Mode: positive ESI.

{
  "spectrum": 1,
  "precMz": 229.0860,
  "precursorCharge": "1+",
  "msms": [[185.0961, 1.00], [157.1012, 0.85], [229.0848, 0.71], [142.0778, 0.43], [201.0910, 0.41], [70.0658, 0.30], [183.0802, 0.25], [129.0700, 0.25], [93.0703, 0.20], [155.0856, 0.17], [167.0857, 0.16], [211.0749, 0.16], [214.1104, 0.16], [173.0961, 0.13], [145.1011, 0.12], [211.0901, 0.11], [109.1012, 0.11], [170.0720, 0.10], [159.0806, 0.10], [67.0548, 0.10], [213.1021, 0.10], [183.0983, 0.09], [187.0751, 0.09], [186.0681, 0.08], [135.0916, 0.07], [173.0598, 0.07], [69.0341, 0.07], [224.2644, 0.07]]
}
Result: Losses from the precursor: CO to 201.0910, CO2 to 185.0961, CH2O2 to 183.0802, C2H2O3 to 155.0856. Small ions: 173.0961 C12H13O+, 170.0720 C10H8N3+, 159.0806 C11H11O+, 157.1012 C12H13+, 155.0856 C12H11+, 135.0916 C8H11N2+, 129.0700 C10H9+, 93.0703 C7H9+, 70.0658 C4H8N+, 69.0341 C4H5O+, 67.0548 C5H7+. Commonly read as 70.0658 (proline immonium), though other structures fit. Elutes at 220 s.

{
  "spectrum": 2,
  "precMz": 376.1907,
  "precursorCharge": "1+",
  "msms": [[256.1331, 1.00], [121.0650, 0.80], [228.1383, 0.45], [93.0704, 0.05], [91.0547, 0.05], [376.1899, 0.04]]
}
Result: Ion formula probably C24H26NO3+. Estimated probability 0.77. Elutes at 223 s.
Assigned peaks: 376.1899 precursor | 256.1331 C16H18NO2+ | 228.1383 C15H18NO+ | 121.0650 C8H9O+ | 93.0704 C7H9+ | 91.0547 C7H7+

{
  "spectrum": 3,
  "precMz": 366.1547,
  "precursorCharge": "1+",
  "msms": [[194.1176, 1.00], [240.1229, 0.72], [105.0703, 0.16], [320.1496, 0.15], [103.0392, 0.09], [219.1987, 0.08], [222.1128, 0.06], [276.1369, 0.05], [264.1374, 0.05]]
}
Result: Ion C18H24NO7+, likely [M+H]+ of C18H23NO7; structure open. Likely class: Carboxylic acids and derivatives. Estimated probability 0.81. Elutes at 225 s.
Assigned peaks: 320.1496 C17H22NO5+ | 240.1229 C12H18NO4+ | 222.1128 C12H16NO3+ | 194.1176 C11H16NO2+ | 105.0703 C8H9+ | 103.0392 C4H7O3+

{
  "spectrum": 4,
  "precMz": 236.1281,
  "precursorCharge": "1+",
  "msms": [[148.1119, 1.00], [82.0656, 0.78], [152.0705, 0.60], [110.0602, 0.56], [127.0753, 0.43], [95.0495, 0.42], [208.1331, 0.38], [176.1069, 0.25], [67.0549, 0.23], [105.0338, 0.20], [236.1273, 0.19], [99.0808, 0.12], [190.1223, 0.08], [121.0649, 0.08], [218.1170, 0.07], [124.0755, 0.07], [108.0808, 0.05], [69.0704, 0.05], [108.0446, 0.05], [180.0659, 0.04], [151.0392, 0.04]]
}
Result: Ion C13H18NO3+, likely [M+H]+ of C13H17NO3; structure open. Estimated probability 0.85. Elutes at 216 s.
Assigned peaks: 236.1273 precursor | 208.1331 C12H18NO2+ | 190.1223 C12H16NO+ | 180.0659 C9H10NO3+ | 176.1069 C11H14NO+ | 152.0705 C8H10NO2+ | 151.0392 C8H7O3+ | 148.1119 C10H14N+ | 127.0753 C7H11O2+ | 124.0755 C7H10NO+ | 121.0649 C8H9O+ | 110.0602 C6H8NO+ | 108.0808 C7H10N+ | 108.0446 C6H6NO+ | 105.0338 C7H5O+ | 99.0808 C6H11O+ | 95.0495 C6H7O+ | 82.0656 C5H8N+ | 69.0704 C5H9+ | 67.0549 C5H7+

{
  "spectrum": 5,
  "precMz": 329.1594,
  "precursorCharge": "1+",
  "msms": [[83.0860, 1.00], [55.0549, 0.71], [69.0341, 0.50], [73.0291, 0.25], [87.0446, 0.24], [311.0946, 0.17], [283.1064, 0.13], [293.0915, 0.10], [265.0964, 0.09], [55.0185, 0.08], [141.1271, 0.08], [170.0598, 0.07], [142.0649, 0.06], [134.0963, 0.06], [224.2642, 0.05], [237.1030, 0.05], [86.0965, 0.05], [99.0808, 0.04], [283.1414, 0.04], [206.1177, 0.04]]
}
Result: Ion formula probably C16H25O7+. Estimated probability 0.78. Elutes at 223 s.
Assigned peaks: 141.1271 C9H17O+ | 99.0808 C6H11O+ | 87.0446 C4H7O2+ | 83.0860 C6H11+ | 73.0291 C3H5O2+ | 69.0341 C4H5O+ | 55.0549 C4H7+ | 55.0185 C3H3O+

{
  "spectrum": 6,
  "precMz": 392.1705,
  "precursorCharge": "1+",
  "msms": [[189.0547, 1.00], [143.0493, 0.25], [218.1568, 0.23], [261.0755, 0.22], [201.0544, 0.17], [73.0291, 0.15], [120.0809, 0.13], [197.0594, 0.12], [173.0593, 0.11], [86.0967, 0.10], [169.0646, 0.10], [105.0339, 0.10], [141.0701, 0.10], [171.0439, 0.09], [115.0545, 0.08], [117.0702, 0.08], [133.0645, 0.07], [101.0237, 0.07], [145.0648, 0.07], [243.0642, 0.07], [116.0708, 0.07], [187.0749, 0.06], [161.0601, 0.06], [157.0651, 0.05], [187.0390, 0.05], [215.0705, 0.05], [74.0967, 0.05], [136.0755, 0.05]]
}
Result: Ion C20H26NO7+, likely [M+H]+ of C20H25NO7; structure open. Estimated probability 0.85. Elutes at 224 s.
Assigned peaks: 261.0755 C14H13O5+ | 215.0705 C13H11O3+ | 201.0544 C12H9O3+ | 197.0594 C13H9O2+ | 189.0547 C11H9O3+ | 187.0749 C12H11O2+ | 187.0390 C11H7O3+ | 173.0593 C11H9O2+ | 171.0439 C11H7O2+ | 169.0646 C12H9O+ | 161.0601 C10H9O2+ | 157.0651 C11H9O+ | 145.0648 C10H9O+ | 143.0493 C10H7O+ | 141.0701 C11H9+ | 136.0755 C8H10NO+ | 133.0645 C9H9O+ | 120.0809 C8H10N+ | 117.0702 C9H9+ | 116.0708 C5H10NO2+ | 115.0545 C9H7+ | 105.0339 C7H5O+ | 101.0237 C4H5O3+ | 86.0967 C5H12N+ | 74.0967 C4H12N+ | 73.0291 C3H5O2+

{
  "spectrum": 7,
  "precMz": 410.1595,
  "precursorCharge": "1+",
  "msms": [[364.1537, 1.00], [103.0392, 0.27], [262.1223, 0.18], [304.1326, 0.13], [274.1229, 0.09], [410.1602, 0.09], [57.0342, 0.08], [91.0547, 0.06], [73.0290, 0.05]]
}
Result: Ion formula probably C23H24NO6+. Elutes at 217 s.

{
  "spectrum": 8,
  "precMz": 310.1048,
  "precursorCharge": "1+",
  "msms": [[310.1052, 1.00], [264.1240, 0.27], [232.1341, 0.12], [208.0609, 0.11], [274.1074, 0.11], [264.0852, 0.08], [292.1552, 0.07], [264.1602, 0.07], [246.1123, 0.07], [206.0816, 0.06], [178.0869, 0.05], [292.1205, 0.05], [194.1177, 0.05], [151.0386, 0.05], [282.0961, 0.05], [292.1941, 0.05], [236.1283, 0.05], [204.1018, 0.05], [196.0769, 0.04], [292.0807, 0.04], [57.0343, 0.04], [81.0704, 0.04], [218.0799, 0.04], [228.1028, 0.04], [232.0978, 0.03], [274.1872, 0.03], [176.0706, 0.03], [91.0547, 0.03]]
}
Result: Ion formula C16H17NNaO4+; adduct and structure open. This ion alone may not settle the call. Elutes at 227 s.

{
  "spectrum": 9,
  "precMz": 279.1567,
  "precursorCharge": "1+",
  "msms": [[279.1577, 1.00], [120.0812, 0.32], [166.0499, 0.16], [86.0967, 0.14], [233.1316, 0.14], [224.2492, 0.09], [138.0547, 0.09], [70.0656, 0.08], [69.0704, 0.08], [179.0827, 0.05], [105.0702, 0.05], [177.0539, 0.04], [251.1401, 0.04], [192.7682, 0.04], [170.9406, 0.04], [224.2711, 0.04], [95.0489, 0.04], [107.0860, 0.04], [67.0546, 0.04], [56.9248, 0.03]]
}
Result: Small ions: 120.0812 C8H10N+, 107.0860 C8H11+, 95.0489 C6H7O+, 86.0967 C5H12N+, 70.0656 C4H8N+, 69.0704 C5H9+, 67.0546 C5H7+. Commonly read as 120.0812 (phenylalanine immonium), 86.0967 (leucine or isoleucine immonium), 70.0656 (proline immonium), though other structures fit. Elutes at 223 s.

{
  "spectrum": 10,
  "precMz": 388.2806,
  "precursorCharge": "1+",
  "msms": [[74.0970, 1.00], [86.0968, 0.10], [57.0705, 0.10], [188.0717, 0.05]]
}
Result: Tentative formulas, best first: C19H38N3O5+ (score 0.67, explains 59%). Top candidate: [M+H]+ of C19H37N3O5. Assuming C19H38N3O5+: fragment formulas: 188.0717 C11H10NO2+, 86.0968 C5H12N+, 74.0970 C4H12N+, 57.0705 C4H9+. Elutes at 220 s.

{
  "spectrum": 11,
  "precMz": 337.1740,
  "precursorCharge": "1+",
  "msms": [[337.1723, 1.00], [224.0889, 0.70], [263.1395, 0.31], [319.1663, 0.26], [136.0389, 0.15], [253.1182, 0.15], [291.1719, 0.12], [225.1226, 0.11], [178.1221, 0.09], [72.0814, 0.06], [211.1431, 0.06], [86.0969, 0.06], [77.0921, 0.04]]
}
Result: Ion formula probably C15H26N2NaO5+. This scan alone may not settle the call. Estimated probability 0.68. Elutes at 218 s.
Assigned peaks: 337.1723 precursor | 263.1395 C14H19N2O3+ | 253.1182 C12H17N2O4+ | 224.0889 C9H15NNaO4+ | 211.1431 C9H20N2NaO2+ | 136.0389 C7H6NO2+ | 86.0969 C5H12N+ | 72.0814 C4H10N+

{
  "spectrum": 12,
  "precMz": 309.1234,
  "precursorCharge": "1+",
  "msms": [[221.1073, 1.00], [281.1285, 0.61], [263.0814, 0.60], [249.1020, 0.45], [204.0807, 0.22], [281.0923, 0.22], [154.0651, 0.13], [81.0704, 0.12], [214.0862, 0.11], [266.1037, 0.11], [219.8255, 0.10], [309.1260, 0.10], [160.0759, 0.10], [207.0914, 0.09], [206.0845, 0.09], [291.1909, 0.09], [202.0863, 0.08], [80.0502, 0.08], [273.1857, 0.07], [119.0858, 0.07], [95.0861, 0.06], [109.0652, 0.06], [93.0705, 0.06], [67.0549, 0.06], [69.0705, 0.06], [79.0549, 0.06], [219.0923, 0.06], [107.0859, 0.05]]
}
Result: Ion C18H17N2O3+, likely [M+H]+ of C18H16N2O3; structure open. Estimated probability 0.75. Elutes at 224 s.
Assigned peaks: 309.1260 precursor | 281.1285 C17H17N2O2+ | 281.0923 C16H13N2O3+ | 263.0814 C16H11N2O2+ | 249.1020 C16H13N2O+ | 221.1073 C15H13N2+ | 219.0923 C15H11N2+ | 214.0862 C13H12NO2+ | 207.0914 C14H11N2+ | 204.0807 C15H10N+ | 202.0863 C12H12NO2+ | 160.0759 C10H10NO+ | 154.0651 C11H8N+ | 119.0858 C9H11+ | 109.0652 C7H9O+ | 107.0859 C8H11+ | 95.0861 C7H11+ | 93.0705 C7H9+ | 81.0704 C6H9+ | 80.0502 C5H6N+ | 79.0549 C6H7+ | 69.0705 C5H9+ | 67.0549 C5H7+

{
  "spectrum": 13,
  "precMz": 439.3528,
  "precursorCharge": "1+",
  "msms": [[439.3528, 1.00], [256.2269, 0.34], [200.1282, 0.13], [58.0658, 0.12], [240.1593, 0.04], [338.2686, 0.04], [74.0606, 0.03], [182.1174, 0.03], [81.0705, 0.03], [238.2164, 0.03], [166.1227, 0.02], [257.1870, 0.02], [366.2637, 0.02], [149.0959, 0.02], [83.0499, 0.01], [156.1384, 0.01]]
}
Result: Tentatively CC1(C)CC2(CC(C)(C)N1)OC1(CCCCCCCCCCC1)N(CC(O)CO)C2=O (C25H46N2O4, [M+H]+). Likely class: Azaspirodecane derivatives. Estimated probability 0.62. Elutes at 227 s.
Assigned peaks: 439.3528 precursor | 257.1870 C13H25N2O3+ | 256.2269 C15H30NO2+ | 240.1593 C13H22NO3+ | 238.2164 C15H28NO+ | 200.1282 C10H18NO3+ | 182.1174 C10H16NO2+ | 166.1227 C10H16NO+ | 156.1384 C9H18NO+ | 149.0959 C10H13O+ | 83.0499 C5H7O+ | 81.0705 C6H9+ | 74.0606 C3H8NO+ | 58.0658 C3H8N+
Structure candidates for C25H46N2O4 [M+H]+, most likely first: CC1(C)CC2(CC(C)(C)N1)OC1(CCCCCCCCCCC1)N(CC(O)CO)C2=O: 62% | other: 38%

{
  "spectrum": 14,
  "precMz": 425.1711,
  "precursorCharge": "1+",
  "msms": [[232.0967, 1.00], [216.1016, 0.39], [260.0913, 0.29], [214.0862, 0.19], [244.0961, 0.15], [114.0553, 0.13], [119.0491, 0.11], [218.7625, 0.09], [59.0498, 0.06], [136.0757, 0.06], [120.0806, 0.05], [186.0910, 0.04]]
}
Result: Ion C23H25N2O6+, likely [M+H]+ of C23H24N2O6; structure open. Likely class: Carboxylic acids and derivatives. Estimated probability 0.81. Elutes at 226 s.
Assigned peaks: 232.0967 C13H14NO3+ | 216.1016 C13H14NO2+ | 214.0862 C13H12NO2+ | 186.0910 C12H12NO+ | 136.0757 C8H10NO+ | 120.0806 C8H10N+ | 119.0491 C8H7O+ | 114.0553 C5H8NO2+ | 59.0498 C3H7O+

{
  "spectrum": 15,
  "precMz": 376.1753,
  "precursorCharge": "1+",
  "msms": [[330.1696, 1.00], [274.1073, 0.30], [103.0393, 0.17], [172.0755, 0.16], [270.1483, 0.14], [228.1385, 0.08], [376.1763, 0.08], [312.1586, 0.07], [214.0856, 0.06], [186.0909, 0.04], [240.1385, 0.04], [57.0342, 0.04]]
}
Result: Ion C20H26NO6+, likely [M+H]+ of C20H25NO6; structure open. Elutes at 216 s.

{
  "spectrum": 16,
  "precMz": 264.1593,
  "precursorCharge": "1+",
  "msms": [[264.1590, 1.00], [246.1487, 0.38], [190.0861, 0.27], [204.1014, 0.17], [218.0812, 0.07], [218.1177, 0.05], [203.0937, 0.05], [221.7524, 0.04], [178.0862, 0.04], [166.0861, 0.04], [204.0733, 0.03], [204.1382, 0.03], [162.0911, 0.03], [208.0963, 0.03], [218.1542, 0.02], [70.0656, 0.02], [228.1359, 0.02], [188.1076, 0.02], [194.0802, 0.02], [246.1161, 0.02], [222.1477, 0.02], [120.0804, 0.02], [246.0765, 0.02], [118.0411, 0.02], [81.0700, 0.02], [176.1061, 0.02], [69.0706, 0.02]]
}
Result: Ion C15H22NO3+, likely [M+H]+ of C15H21NO3; structure open. Estimated probability 0.90. Elutes at 216 s.
Assigned peaks: 264.1590 precursor | 246.1487 C15H20NO2+ | 218.1542 C14H20NO+ | 218.1177 C13H16NO2+ | 204.1382 C13H18NO+ | 203.0937 C12H13NO2+• | 190.0861 C11H12NO2+ | 188.1076 C12H14NO+ | 178.0862 C10H12NO2+ | 166.0861 C9H12NO2+ | 162.0911 C10H12NO+ | 120.0804 C8H10N+ | 81.0700 C6H9+ | 70.0656 C4H8N+ | 69.0706 C5H9+
Structure candidates for C15H21NO3 [M+H]+, most likely first: Rhodocorane D, CC1=C(N)C(=O)C2(C(=O)C1=O)C(C)CCC2C(C)C: 8% | CC(C)=CCCC(C)C1=C(O)C(N)=C(C)C(=O)C1=O: 3% | C=CCn1c(O)c2c(c1O)CC1(CCCC)OC1C2: 3% | other: 86%

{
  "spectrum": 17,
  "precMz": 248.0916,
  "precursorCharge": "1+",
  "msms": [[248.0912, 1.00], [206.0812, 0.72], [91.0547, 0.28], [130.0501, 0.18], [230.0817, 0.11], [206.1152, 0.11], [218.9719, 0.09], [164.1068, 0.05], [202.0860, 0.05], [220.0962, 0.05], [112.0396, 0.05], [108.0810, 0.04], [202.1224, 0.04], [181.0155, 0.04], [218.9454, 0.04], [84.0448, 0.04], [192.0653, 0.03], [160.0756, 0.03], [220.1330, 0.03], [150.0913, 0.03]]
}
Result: Ion formula C13H14NO4+; adduct and structure open. This scan alone may not settle the call. Estimated probability 0.97. Elutes at 227 s.
Assigned peaks: 248.0912 precursor | 230.0817 C13H12NO3+ | 206.0812 C11H12NO3+ | 202.0860 C12H12NO2+ | 192.0653 C10H10NO3+ | 164.1068 C10H14NO+ | 160.0756 C10H10NO+ | 150.0913 C9H12NO+ | 130.0501 C5H8NO3+ | 112.0396 C5H6NO2+ | 108.0810 C7H10N+ | 91.0547 C7H7+ | 84.0448 C4H6NO+

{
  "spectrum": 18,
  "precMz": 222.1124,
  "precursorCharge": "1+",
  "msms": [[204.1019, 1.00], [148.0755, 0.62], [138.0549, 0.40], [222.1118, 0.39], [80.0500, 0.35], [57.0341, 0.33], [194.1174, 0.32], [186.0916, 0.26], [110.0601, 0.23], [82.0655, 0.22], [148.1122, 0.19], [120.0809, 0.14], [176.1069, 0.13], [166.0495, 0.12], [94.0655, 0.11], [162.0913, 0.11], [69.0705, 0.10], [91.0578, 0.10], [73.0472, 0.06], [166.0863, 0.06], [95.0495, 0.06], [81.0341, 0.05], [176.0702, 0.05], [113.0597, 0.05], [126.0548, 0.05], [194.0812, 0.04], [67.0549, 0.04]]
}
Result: Ion C12H16NO3+, likely [M+H]+ of C12H15NO3; structure open. Estimated probability 0.82. Elutes at 216 s.
Assigned peaks: 222.1118 precursor | 204.1019 C12H14NO2+ | 194.1174 C11H16NO2+ | 194.0812 C10H12NO3+ | 186.0916 C12H12NO+ | 176.1069 C11H14NO+ | 176.0702 C10H10NO2+ | 166.0863 C9H12NO2+ | 166.0495 C8H8NO3+ | 162.0913 C10H12NO+ | 148.1122 C10H14N+ | 148.0755 C9H10NO+ | 138.0549 C7H8NO2+ | 126.0548 C6H8NO2+ | 120.0809 C8H10N+ | 113.0597 C6H9O2+ | 110.0601 C6H8NO+ | 95.0495 C6H7O+ | 94.0655 C6H8N+ | 82.0655 C5H8N+ | 81.0341 C5H5O+ | 80.0500 C5H6N+ | 69.0705 C5H9+ | 67.0549 C5H7+ | 57.0341 C3H5O+

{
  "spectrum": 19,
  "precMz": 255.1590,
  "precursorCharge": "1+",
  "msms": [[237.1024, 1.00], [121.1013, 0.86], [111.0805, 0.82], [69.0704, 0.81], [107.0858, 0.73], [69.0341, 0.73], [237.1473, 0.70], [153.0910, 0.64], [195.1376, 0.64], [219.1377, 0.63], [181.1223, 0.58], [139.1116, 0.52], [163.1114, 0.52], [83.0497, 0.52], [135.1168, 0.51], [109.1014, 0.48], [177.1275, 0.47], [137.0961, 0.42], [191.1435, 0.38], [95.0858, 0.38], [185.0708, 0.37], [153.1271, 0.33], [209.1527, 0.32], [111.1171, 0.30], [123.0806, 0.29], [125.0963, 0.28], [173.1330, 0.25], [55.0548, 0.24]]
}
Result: Ion C14H23O4+, likely [M+H]+ of C14H22O4; structure open. Estimated probability 0.91. Elutes at 219 s.
Assigned peaks: 219.1377 C14H19O2+ | 195.1376 C12H19O2+ | 191.1435 C13H19O+ | 181.1223 C11H17O2+ | 177.1275 C12H17O+ | 173.1330 C13H17+ | 163.1114 C11H15O+ | 153.1271 C10H17O+ | 153.0910 C9H13O2+ | 139.1116 C9H15O+ | 137.0961 C9H13O+ | 135.1168 C10H15+ | 125.0963 C8H13O+ | 123.0806 C8H11O+ | 121.1013 C9H13+ | 111.1171 C8H15+ | 111.0805 C7H11O+ | 109.1014 C8H13+ | 107.0858 C8H11+ | 95.0858 C7H11+ | 83.0497 C5H7O+ | 69.0704 C5H9+ | 69.0341 C4H5O+ | 55.0548 C4H7+

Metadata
Listed for the study as a whole: Botrytis cinerea, Bacillus subtilis
Mass spectrometer: Q Exactive HF
Preparation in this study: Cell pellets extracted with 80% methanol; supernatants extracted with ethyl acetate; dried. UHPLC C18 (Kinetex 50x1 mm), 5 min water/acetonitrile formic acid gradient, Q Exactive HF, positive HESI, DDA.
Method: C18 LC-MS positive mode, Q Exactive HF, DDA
Dataset: Botrytis-Bacillus - Interaction
Accession: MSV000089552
